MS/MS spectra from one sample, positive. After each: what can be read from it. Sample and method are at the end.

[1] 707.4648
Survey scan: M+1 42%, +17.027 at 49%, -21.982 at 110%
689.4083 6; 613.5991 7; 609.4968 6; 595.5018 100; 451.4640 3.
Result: Tentative composition C38H69NaO8P+. This ion alone may not settle the call. Some main peaks are unassigned, so the spectrum may be mixed. Retention 2527 s. Energy setting: 35.

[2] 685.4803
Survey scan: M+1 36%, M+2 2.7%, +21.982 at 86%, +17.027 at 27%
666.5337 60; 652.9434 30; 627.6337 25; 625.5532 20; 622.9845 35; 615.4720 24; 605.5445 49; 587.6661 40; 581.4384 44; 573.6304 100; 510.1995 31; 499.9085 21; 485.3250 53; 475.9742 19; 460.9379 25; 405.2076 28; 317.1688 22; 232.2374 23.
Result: Tentative composition C38H70O8P+. This scan alone may not settle the call. Some main peaks are unassigned, so the spectrum may be mixed. Retention 2529 s. Energy setting: 35.

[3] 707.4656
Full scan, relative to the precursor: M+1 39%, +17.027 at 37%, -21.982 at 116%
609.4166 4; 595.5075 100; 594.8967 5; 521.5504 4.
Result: Tentative composition C38H69NaO8P+. This ion alone may not settle the call. Some main peaks are unassigned, so the spectrum may be mixed. Retention 2529 s. Energy setting: 35.

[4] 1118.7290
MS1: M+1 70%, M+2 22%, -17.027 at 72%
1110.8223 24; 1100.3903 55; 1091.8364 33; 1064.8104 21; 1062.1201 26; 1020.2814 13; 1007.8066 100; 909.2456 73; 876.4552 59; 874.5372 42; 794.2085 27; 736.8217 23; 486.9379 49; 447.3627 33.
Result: Tentative composition C60H96N9O11+. This ion alone may not settle the call. Some main peaks are unassigned, so the spectrum may be mixed. Retention 2530 s. Energy setting: 35.

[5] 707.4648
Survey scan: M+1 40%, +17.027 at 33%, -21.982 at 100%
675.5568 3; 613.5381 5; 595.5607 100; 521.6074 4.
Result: Tentative composition C38H69NaO8P+. This ion alone may not settle the call. Some main peaks are unassigned, so the spectrum may be mixed. Retention 2531 s. Energy setting: 35.

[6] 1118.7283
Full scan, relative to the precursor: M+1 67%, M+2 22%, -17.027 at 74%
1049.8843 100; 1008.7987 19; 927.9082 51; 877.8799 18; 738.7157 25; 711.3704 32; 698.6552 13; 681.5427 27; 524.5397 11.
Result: Tentative composition C60H96N9O11+. This ion alone may not settle the call. Some main peaks are unassigned, so the spectrum may be mixed. Retention 2531 s. Energy setting: 35.

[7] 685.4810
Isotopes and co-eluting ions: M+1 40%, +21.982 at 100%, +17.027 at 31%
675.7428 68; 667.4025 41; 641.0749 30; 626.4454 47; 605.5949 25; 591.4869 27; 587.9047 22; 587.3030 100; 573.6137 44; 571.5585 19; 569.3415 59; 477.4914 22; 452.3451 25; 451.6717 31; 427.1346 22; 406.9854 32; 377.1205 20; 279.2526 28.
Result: Tentative composition C38H70O8P+. This scan alone may not settle the call. Some main peaks are unassigned, so the spectrum may be mixed. Retention 2531 s. Energy setting: 35.

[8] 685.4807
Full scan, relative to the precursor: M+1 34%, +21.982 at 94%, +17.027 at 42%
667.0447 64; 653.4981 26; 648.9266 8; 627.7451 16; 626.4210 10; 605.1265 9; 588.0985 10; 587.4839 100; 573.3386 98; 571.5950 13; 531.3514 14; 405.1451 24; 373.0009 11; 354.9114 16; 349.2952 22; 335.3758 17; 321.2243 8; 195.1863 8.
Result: Tentative composition C38H70O8P+. This scan alone may not settle the call. Some main peaks are unassigned, so the spectrum may be mixed. Retention 2533 s. Energy setting: 35.

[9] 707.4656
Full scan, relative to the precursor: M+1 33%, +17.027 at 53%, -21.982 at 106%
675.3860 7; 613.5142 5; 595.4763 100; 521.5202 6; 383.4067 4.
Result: Tentative composition C38H69NaO8P+. This ion alone may not settle the call. Some main peaks are unassigned, so the spectrum may be mixed. Retention 2533 s. Energy setting: 35.

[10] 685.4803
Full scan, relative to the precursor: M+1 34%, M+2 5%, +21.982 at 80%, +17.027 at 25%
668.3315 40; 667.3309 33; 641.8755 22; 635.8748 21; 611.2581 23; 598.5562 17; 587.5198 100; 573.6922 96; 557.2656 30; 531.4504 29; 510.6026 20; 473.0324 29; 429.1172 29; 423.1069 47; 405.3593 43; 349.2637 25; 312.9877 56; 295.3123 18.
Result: Tentative composition C38H70O8P+. This scan alone may not settle the call. Some main peaks are unassigned, so the spectrum may be mixed. Retention 2535 s. Energy setting: 35.

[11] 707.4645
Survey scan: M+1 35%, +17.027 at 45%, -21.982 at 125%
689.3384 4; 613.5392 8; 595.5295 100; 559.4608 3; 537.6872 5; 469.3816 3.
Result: Tentative composition C38H69NaO8P+. This ion alone may not settle the call. Some main peaks are unassigned, so the spectrum may be mixed. Retention 2535 s. Energy setting: 35.

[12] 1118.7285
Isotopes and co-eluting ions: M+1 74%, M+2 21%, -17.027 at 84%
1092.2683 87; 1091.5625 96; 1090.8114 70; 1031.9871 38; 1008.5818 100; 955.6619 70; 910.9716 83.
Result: Tentative composition C60H96N9O11+. This ion alone may not settle the call. Some main peaks are unassigned, so the spectrum may be mixed. Retention 2536 s. Energy setting: 35.

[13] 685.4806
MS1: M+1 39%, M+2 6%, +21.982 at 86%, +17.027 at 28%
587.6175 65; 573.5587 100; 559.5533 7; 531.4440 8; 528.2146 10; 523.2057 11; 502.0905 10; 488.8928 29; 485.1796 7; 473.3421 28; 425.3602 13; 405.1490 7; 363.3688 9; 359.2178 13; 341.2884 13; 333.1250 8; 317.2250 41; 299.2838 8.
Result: Tentative composition C38H70O8P+. This scan alone may not settle the call. Some main peaks are unassigned, so the spectrum may be mixed. Retention 2537 s. Energy setting: 35.

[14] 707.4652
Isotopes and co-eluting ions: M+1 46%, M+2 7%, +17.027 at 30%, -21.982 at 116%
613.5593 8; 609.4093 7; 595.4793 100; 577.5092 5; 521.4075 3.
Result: Tentative composition C38H69NaO8P+. This ion alone may not settle the call. Retention 2537 s. Energy setting: 35.

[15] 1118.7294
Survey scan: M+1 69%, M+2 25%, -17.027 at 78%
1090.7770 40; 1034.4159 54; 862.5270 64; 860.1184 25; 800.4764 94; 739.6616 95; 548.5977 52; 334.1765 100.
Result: Tentative composition C60H96N9O11+. This ion alone may not settle the call. Confidence 0.71. Retention 2538 s. Energy setting: 35.

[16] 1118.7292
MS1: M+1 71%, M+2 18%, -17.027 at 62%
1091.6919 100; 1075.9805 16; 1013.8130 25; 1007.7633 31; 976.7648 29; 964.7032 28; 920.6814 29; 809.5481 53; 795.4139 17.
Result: Tentative composition C60H96N9O11+. This ion alone may not settle the call. Confidence 0.69. Retention 2539 s. Energy setting: 35.
Peaks:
- 795.4139 = C42H59N4O11+

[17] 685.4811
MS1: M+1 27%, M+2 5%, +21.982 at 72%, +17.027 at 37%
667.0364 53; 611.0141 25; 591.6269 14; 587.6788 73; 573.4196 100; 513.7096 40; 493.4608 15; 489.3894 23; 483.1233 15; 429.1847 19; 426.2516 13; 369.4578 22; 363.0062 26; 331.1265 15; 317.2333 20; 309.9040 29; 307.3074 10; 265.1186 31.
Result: Tentative composition C38H70O8P+. This scan alone may not settle the call. Some main peaks are unassigned, so the spectrum may be mixed. Retention 2539 s. Energy setting: 35.

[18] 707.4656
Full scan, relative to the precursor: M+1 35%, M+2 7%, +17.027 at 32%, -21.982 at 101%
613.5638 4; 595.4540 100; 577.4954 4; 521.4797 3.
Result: Tentative composition C38H69NaO8P+. This ion alone may not settle the call. Retention 2541 s. Energy setting: 35.

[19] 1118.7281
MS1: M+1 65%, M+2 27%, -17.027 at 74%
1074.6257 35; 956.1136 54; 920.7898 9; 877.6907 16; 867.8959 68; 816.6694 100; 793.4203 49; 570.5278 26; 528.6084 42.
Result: Tentative composition C60H96N9O11+. This ion alone may not settle the call. Some main peaks are unassigned, so the spectrum may be mixed. Retention 2542 s. Energy setting: 35.

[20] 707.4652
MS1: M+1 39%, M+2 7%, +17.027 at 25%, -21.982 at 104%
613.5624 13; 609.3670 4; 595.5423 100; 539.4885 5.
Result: Tentative composition C38H69NaO8P+. This ion alone may not settle the call. Some main peaks are unassigned, so the spectrum may be mixed. Retention 2543 s. Energy setting: 35.

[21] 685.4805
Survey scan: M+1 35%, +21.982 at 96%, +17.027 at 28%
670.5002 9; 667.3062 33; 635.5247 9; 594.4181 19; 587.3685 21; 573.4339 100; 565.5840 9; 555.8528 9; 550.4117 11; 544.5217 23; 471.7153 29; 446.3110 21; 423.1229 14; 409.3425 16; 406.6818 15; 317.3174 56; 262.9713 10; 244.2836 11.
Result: Tentative composition C38H70O8P+. This scan alone may not settle the call. Retention 2543 s. Energy setting: 35.

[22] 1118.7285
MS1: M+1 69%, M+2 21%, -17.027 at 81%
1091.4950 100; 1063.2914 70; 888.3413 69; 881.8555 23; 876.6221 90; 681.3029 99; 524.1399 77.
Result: Tentative composition C60H96N9O11+. This ion alone may not settle the call. Some main peaks are unassigned, so the spectrum may be mixed. Retention 2544 s. Energy setting: 35.

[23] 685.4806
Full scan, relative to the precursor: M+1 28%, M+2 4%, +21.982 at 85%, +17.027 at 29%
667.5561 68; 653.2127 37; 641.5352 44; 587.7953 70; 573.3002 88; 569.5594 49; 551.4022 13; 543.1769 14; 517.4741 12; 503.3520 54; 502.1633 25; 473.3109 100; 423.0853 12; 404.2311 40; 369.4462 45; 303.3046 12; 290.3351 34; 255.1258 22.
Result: Tentative composition C38H70O8P+. This scan alone may not settle the call. Some main peaks are unassigned, so the spectrum may be mixed. Retention 2544 s. Energy setting: 35.

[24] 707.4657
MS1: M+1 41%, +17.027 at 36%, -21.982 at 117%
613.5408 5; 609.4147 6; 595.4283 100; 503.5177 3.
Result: Tentatively the lipid PA 35:3 (C38H69O8P, [M+Na]+). This ion alone may not settle the call. Confidence 0.62. Retention 2545 s. Energy setting: 35.

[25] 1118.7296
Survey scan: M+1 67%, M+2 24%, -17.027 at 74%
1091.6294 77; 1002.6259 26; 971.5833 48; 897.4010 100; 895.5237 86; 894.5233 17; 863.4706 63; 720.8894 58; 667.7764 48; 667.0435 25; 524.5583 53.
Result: Tentative composition C60H96N9O11+. This ion alone may not settle the call. Some main peaks are unassigned, so the spectrum may be mixed. Retention 2545 s. Energy setting: 35.

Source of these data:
Organism listed for the study: Brassica oleracea var. capitata
Instrument: LTQ-FT (Thermo Fisher Scientific)
Sample metadata: cultivar: Satsukiou; organism: Brassica oleracea var. capitata; tissue: leaf
Data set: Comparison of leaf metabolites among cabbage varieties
